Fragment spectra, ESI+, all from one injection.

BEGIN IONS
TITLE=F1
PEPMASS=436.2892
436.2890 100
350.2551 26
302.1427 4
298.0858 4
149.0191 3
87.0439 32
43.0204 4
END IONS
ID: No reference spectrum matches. Candidate ion formulas, none certain: C21H42NO8+ (score 0.13, explains 61%). By mass alone: 87.0439 C4H7O2+. Elutes at 195 s.

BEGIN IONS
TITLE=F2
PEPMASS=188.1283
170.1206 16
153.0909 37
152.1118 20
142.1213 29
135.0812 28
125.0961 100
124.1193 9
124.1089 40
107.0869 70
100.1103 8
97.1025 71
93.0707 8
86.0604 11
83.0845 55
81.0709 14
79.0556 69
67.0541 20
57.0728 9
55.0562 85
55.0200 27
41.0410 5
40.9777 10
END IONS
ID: Ion formula C9H18NO3+; adduct and structure open. This scan alone may not settle the call. Elutes at 165 s.

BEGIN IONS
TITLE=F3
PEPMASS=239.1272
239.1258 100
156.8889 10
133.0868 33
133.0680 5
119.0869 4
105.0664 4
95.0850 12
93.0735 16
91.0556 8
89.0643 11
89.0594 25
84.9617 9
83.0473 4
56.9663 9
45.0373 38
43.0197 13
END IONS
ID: Best ion formula, uncertain: C11H20NaO4+. This spectrum alone may not be enough to confirm it. Elutes at 168 s.

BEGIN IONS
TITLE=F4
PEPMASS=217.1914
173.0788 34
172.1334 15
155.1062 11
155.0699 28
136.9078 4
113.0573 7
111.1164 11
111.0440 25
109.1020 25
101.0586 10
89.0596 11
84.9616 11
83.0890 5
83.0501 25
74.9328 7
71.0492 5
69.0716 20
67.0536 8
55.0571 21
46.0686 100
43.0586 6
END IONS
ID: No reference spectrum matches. No confident formula. Precursor loses C2H7N to 172.1334. By mass alone: 111.1164 C8H15+, 89.0596 C4H9O2+, 67.0536 C5H7+. Elutes at 168 s.

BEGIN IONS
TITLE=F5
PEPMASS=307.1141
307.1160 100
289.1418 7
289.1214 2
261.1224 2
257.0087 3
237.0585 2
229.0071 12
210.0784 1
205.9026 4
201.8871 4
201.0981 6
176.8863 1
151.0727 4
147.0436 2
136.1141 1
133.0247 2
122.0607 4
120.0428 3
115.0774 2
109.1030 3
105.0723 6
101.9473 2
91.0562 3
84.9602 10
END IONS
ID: Best ion formula, uncertain: C14H20NaO6+. This ion alone may not settle the call. Elutes at 170 s.

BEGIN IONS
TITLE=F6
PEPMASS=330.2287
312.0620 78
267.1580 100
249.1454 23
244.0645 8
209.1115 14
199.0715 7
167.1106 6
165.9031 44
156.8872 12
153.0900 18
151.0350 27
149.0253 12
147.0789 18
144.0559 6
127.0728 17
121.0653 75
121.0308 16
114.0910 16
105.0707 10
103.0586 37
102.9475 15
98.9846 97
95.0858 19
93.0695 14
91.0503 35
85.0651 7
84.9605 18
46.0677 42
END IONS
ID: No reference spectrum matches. No confident formula. By mass alone: 121.0653 C8H9O+, 105.0707 C8H9+, 95.0858 C7H11+, 93.0695 C7H9+. Elutes at 185 s.

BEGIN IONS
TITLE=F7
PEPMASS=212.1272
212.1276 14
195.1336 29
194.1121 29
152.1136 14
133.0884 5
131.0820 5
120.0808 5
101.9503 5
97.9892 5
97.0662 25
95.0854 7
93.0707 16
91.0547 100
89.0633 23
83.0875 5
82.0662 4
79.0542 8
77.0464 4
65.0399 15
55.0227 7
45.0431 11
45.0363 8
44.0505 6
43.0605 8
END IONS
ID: Best ion formula, uncertain: C11H18NO3+. Elutes at 169 s.

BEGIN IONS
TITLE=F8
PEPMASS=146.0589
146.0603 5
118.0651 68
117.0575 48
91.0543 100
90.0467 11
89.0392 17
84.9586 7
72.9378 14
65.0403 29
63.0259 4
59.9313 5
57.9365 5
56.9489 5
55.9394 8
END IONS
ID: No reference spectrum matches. No confident formula. Precursor loses CO to 118.0651. By mass alone: 118.0651 C8H8N+, 91.0543 C7H7+, 89.0392 C7H5+. Often a marker: 91.0543 (benzyl or tropylium); isomers are possible. Elutes at 197 s.

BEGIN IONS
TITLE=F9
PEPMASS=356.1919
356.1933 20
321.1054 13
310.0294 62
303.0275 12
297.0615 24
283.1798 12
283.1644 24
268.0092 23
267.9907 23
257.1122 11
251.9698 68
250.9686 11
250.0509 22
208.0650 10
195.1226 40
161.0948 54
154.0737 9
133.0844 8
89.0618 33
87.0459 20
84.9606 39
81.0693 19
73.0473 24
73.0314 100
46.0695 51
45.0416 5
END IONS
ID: Best ion formula, uncertain: C14H30NO9+. This spectrum alone may not be enough to confirm it. Some main peaks are unassigned, so the spectrum may be mixed. Elutes at 157 s.

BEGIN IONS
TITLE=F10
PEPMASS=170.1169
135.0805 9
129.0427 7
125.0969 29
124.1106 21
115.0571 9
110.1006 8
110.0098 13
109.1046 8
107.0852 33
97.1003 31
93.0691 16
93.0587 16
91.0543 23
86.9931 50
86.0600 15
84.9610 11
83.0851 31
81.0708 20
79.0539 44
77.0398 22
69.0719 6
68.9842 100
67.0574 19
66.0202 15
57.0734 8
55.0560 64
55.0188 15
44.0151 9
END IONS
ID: C9H16NO2+; most likely C9H15NO2 as [M+H]+. No structure assigned. Elutes at 156 s.

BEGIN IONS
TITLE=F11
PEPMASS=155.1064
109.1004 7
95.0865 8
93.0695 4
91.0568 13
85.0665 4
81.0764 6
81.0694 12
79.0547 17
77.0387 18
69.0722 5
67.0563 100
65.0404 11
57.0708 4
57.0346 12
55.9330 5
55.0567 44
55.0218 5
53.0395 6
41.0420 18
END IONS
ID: Ion formula C9H15O2+; adduct and structure open. This scan alone may not settle the call. Some main peaks are unassigned, so the spectrum may be mixed. Elutes at 166 s.

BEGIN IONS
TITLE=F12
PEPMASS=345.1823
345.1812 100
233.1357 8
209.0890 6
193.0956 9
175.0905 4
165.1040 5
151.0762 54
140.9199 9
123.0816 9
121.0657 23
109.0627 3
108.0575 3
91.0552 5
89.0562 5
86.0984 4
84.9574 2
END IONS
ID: C19H25N2O4+; most likely C19H24N2O4 as [M+H]+. No structure assigned. This scan alone may not settle the call. Elutes at 174 s.
Peak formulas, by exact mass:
91.0552 = C7H7+
121.0657 = C8H9O+
123.0816 = C8H11O+
151.0762 = C9H11O2+
345.1812 = C19H25N2O4+ precursor

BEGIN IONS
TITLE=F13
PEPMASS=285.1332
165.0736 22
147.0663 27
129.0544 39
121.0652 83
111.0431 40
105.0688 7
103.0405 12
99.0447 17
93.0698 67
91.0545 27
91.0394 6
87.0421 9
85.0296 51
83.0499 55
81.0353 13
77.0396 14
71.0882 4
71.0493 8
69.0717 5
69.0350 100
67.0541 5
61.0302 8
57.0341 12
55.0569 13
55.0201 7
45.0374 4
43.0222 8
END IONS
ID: C14H21O6+; most likely C14H20O6 as [M+H]+. No structure assigned. Elutes at 175 s.
Ranked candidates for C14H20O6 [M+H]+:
Cc1ccc(C2OCC(O)C(C(O)C(O)CO)O2)cc1, p=0.11
Cc1ccc(C2OC(CO)C(O)C(C(O)CO)O2)cc1, p=0.09
OCC(O)C1OCc2ccccc2COC1C(O)CO, p=0.06
other, p=0.74
Peak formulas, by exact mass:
57.0341 = C3H5O+
67.0541 = C5H7+
71.0493 = C4H7O+
77.0396 = C6H5+
83.0499 = C5H7O+
91.0394 = C3H7O3+
91.0545 = C7H7+
93.0698 = C7H9+
99.0447 = C5H7O2+
111.0431 = C6H7O2+
121.0652 = C8H9O+
129.0544 = C6H9O3+
147.0663 = C6H11O4+

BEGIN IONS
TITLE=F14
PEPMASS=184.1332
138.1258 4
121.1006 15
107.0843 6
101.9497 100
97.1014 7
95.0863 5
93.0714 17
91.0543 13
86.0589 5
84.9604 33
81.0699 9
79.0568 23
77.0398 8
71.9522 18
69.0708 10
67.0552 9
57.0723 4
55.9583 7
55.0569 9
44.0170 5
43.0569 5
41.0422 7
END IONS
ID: Ion formula C10H18NO2+; adduct and structure open. This scan alone may not settle the call. Some main peaks are unassigned, so the spectrum may be mixed. Elutes at 196 s.

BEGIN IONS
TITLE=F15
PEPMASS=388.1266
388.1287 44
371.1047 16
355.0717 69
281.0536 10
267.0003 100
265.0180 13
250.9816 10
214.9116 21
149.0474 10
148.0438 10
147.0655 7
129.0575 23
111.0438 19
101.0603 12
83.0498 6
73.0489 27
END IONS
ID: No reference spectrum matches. No confident formula. By mass alone: 101.0603 C5H9O2+, 83.0498 C5H7O+. Elutes at 194 s.

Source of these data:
Source given for the study: unidentified soil organisms
Acquired on: TripleTOF 5600
This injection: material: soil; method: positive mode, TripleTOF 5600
Project: Nitrogen deposition soil samples
MassIVE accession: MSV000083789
